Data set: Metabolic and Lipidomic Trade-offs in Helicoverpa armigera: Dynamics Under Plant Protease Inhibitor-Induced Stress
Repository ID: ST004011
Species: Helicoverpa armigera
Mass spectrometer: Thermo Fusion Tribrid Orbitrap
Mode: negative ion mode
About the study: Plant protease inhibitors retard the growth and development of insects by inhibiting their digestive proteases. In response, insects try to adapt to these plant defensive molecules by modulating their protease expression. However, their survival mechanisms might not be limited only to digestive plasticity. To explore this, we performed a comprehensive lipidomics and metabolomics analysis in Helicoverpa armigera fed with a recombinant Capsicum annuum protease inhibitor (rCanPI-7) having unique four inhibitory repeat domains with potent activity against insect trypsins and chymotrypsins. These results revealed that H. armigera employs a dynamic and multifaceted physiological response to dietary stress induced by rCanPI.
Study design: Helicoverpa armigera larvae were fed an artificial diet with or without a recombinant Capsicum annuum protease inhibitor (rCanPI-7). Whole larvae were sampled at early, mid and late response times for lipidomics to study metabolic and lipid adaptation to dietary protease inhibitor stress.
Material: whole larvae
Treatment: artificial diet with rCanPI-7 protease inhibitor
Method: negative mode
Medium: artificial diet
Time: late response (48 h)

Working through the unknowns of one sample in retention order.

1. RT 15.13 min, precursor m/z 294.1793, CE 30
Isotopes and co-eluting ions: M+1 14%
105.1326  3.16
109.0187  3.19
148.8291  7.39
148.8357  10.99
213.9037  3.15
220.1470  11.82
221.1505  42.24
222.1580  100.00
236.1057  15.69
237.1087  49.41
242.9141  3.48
The ion is C17H25O4-. What was isolated is the M+1 isotope of that ion.

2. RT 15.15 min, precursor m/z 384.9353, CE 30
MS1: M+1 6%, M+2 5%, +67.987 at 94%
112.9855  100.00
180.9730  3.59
Likely salt cluster ion: C6O6F9Na2-. (p = 0.96)

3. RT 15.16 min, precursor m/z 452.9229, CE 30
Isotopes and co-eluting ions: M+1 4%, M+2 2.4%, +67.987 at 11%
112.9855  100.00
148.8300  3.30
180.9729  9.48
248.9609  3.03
Likely salt cluster ion: C7H7O14Na6-. (p = 0.96)

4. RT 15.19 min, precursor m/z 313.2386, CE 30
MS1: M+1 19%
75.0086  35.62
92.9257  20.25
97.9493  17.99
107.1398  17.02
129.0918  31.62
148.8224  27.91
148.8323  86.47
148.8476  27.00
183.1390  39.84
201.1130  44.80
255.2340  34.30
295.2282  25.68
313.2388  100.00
The ion is C18H33O4-. A better scan would help confirm this. (p = 0.95).
Peak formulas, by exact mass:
- 75.0086 = C2H3O3-
- 129.0918 = C7H13O2- (C11H20O2 lost)
- 183.1390 = C11H19O2- (C7H14O2 lost)
- 201.1130 = C10H17O4- (C8H16 lost)
- 255.2340 = C16H31O2- (C2H2O2 lost)
- 295.2282 = C18H31O3- (H2O lost)
- 313.2388 = precursor

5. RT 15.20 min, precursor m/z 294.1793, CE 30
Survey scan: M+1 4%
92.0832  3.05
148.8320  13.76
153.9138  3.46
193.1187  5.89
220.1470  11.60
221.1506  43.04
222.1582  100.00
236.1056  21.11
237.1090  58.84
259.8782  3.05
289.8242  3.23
The ion is C17H25O4-. What was isolated is the M+1 isotope of that ion.

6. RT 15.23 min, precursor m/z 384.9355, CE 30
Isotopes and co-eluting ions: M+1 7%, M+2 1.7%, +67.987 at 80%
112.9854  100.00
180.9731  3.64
Likely salt cluster ion: C6O6F9Na2-. (p = 0.96)

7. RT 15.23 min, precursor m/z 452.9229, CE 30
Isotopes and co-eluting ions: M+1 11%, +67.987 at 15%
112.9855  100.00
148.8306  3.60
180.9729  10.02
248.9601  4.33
Likely salt cluster ion: C7H7O14Na6-. (p = 0.96)

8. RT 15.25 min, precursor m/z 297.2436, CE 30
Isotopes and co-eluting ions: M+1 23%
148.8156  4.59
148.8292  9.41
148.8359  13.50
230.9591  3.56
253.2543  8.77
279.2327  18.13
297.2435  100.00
The ion is C18H33O3-. A better scan would help confirm this.

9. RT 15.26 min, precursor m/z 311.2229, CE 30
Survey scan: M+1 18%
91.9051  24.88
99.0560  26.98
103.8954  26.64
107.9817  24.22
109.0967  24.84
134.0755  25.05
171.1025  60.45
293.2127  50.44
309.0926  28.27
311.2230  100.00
The ion is C18H31O4-.

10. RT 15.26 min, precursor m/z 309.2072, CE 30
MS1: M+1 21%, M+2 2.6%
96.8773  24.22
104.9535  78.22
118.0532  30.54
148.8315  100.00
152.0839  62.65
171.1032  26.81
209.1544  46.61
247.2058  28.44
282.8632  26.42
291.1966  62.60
The ion is C18H29O4-. Some main peaks are unassigned, so the spectrum may be mixed.

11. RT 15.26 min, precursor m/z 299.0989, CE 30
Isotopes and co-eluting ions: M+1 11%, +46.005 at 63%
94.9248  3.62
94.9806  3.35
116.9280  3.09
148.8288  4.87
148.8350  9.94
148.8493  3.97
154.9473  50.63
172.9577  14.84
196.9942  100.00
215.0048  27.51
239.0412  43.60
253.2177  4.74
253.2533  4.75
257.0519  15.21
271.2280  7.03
Precursor loses C3H6 to 257.0519. Formula candidates: C16H21Cl2O- (score 0.08, explains 65%). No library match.

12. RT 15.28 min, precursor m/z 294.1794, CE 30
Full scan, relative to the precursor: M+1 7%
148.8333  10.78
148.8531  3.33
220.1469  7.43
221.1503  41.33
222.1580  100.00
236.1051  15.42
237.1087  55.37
The ion is C17H25O4-. What was isolated is the M+1 isotope of that ion.

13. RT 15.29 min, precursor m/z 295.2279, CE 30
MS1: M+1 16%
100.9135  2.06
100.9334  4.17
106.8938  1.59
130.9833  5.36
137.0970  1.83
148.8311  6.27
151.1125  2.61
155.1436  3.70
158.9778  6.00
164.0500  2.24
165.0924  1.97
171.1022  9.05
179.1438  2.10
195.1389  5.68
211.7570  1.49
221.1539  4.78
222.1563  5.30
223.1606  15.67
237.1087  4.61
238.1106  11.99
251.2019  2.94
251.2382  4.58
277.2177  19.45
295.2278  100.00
The ion is C18H31O3-.

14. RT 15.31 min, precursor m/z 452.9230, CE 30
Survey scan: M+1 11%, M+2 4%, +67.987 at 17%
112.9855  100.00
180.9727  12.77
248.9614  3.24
Reads as inorganic or metal-containing ion. (p = 0.80)

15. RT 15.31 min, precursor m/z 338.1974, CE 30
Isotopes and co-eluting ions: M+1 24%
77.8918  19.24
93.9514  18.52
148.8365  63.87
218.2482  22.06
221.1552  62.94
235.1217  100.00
Tentative composition C18H28NO5-. A better scan would help confirm this.

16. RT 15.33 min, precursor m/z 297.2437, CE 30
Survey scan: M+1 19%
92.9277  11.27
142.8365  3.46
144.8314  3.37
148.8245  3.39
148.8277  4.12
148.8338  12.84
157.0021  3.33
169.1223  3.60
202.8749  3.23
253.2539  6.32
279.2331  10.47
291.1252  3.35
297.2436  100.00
The ion is C18H33O3-.

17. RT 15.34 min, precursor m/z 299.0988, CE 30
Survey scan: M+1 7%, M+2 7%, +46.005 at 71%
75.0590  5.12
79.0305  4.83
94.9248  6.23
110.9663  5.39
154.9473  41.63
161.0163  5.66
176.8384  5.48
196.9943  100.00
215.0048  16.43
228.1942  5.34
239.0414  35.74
Tentative composition C10H19O10-. A better scan would help confirm this. (p = 0.72).
Peak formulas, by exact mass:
- 196.9943 = C4H5O9- (C6H14O lost)
- 215.0048 = C4H7O10- (C6H12 lost)
- 239.0414 = C7H11O9- (C3H8O lost)

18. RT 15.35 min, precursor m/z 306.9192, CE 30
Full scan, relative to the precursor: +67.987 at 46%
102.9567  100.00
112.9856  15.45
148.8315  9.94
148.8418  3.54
Reads as inorganic or metal-containing ion. (p = 0.80)

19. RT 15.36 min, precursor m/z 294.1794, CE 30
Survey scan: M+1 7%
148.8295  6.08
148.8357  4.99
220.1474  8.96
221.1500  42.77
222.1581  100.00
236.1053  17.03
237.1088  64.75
The ion is C17H25O4-. What was isolated is the M+1 isotope of that ion.
